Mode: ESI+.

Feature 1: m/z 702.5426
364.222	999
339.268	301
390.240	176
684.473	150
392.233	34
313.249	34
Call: Best ion formula, uncertain: C39H77NO7P+. A better scan would help confirm this. RT = 21.7 min

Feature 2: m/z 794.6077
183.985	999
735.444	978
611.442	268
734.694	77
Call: Composition C46H85NO7P+; not identified further. A better scan would help confirm this. Some main peaks are unassigned, so the spectrum may be mixed. RT = 19.9 min

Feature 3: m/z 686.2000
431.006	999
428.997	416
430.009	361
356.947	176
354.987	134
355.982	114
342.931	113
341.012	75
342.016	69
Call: Reads as siloxane background ion. A better scan would help confirm this. Confidence 0.93. RT = 21.6 min

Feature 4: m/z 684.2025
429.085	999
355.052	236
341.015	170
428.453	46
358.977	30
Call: Reads as siloxane background ion. A better scan would help confirm this. Confidence 0.93. RT = 21.4 min

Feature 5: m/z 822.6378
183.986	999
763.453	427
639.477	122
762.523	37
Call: Best ion formula, uncertain: C48H89NO7P+. A better scan would help confirm this. RT = 21.7 min

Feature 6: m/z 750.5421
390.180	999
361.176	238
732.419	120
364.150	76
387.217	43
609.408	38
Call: Best ion formula, uncertain: C43H77NO7P+. A better scan would help confirm this. Confidence 0.72. RT = 20.4 min.
Peak assignments: 390.180 = C18H31O7P+• | 361.176 = C17H30O6P+

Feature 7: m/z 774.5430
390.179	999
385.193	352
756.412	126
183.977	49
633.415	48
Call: Composition C45H77NO7P+; not identified further. A better scan would help confirm this. Confidence 0.95. RT = 19.8 min.
Peak assignments: 390.179 = C18H31O7P+• | 385.193 = C23H30O3P+

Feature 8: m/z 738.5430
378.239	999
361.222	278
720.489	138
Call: Best ion formula, uncertain: C42H77NO7P+. RT = 21.1 min

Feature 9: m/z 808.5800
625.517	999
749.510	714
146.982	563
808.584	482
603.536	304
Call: Best ion formula, uncertain: C44H84NNaO8P+. Confidence 0.64. RT = 20.8 min.
Peak assignments: 808.584 = precursor | 749.510 = C41H75NaO8P+ (C3H9N lost) | 603.536 = C39H71O4+ | 146.982 = C2H5NaO4P+

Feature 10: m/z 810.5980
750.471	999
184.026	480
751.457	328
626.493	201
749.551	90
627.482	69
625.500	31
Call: Best ion formula, uncertain: C46H85NO8P+. Some main peaks are unassigned, so the spectrum may be mixed. RT = 20.8 min

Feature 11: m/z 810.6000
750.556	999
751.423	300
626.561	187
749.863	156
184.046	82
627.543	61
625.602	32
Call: Best ion formula, uncertain: C46H85NO8P+. A better scan would help confirm this. Confidence 0.83. RT = 21.0 min.
Peak assignments: 750.556 = C44H79O7P+• | 626.561 = C42H74O3+•

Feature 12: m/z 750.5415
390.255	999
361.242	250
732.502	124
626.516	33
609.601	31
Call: Composition C43H77NO7P+; not identified further. A better scan would help confirm this. Confidence 0.92. RT = 20.5 min.
Peak assignments: 361.242 = C25H31NO+•

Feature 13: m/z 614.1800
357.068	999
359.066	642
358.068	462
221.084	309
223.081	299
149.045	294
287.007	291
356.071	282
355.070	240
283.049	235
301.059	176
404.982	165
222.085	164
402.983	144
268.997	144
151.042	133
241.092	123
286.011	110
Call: By mass alone: 149.045 C5H9O5+. RT = 20.2 min

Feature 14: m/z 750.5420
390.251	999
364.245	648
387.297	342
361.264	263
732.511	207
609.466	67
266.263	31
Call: Best ion formula, uncertain: C43H77NO7P+. RT = 20.2 min

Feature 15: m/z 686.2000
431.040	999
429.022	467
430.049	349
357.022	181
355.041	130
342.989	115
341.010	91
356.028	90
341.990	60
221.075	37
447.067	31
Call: Reads as siloxane background ion. A better scan would help confirm this. Confidence 0.93. RT = 21.5 min

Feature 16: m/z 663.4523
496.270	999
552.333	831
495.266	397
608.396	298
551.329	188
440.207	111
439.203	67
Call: Likely Tris(2,4-di-tert-butylphenyl)phosphate, CC(C)(C)c1ccc(OP(=O)(Oc2ccc(C(C)(C)C)cc2C(C)(C)C)Oc2ccc(C(C)(C)C)cc2C(C)(C)C)c(C(C)(C)C)c1 (C42H63O4P, [M+H]+). RT = 21.0 min

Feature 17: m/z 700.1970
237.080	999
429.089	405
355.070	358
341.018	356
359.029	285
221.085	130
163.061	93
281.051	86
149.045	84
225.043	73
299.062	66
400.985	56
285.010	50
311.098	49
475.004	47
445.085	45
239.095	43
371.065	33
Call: Reads as siloxane background ion. Confidence 0.95. RT = 19.4 min

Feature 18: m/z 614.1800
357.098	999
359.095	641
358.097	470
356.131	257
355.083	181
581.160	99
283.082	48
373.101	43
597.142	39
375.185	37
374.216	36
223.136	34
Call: Tentative formulas, best first: C29H32N3O10S+ (score 0.12, explains 92%). RT = 20.2 min

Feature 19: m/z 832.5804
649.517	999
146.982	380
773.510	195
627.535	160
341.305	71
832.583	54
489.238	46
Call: Tentatively the lipid PC 38:4 (C46H84NO8P, [M+Na]+). Confidence 0.50. RT = 20.6 min.
Peak assignments: 832.583 = precursor | 773.510 = C43H75NaO8P+ (C3H9N lost) | 627.535 = C41H71O4+ | 489.238 = C25H39NaO6P+ | 341.305 = C21H41O3+ | 146.982 = C2H5NaO4P+

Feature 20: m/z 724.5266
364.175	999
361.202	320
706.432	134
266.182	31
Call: Best ion formula, uncertain: C41H75NO7P+. RT = 20.1 min

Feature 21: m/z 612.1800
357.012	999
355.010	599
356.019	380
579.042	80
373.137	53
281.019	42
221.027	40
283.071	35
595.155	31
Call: Reads as siloxane background ion. A better scan would help confirm this. Confidence 0.81. RT = 20.3 min

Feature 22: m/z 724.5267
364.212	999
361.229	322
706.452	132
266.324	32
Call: Best ion formula, uncertain: C41H75NO7P+. RT = 20.2 min

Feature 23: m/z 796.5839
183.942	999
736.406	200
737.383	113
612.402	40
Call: Best ion formula, uncertain: C45H83NO8P+. RT = 19.6 min

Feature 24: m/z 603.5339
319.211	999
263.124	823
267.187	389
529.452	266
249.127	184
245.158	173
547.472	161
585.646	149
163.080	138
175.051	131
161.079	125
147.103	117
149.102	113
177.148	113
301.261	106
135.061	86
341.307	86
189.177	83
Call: Best ion formula, uncertain: C39H71O4+. A better scan would help confirm this. Some main peaks are unassigned, so the spectrum may be mixed. RT = 21.2 min

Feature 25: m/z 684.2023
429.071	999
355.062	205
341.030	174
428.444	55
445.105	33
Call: Reads as siloxane background ion. A better scan would help confirm this. Confidence 0.93. RT = 21.8 min

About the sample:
Source: Homo sapiens
MS platform: LTQ Velos ETD
Preparation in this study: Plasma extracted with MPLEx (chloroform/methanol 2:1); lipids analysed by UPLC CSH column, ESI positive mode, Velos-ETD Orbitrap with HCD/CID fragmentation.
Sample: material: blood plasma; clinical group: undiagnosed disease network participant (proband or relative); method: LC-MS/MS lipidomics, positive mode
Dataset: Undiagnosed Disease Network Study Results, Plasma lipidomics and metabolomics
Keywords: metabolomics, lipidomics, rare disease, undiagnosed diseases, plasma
